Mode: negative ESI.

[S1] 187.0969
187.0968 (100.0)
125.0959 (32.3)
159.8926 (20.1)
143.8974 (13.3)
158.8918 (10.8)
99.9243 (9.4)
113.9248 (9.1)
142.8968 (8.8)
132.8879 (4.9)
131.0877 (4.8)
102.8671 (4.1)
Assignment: Reads as inorganic or metal-containing ion. A better scan would help confirm this. RT = 20.2 min CE 21.5.

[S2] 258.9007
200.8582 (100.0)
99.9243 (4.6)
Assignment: Reads as inorganic or metal-containing ion. A better scan would help confirm this. RT = 20.2 min CE 21.5.

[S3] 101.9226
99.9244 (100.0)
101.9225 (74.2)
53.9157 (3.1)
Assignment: Reads as inorganic or metal-containing ion. A better scan would help confirm this. The spectrum may be mixed. RT = 20.2 min CE 21.5.

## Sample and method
Source: Solanum lycopersicum
Mass spectrometer: Thermo Q Exactive Plus Orbitrap
Extract: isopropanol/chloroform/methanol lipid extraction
Treatment: hypoxia (48 h waterlogging)
Strain: Moneymaker
Method: C30 reversed phase, negative mode
Material: roots
Sample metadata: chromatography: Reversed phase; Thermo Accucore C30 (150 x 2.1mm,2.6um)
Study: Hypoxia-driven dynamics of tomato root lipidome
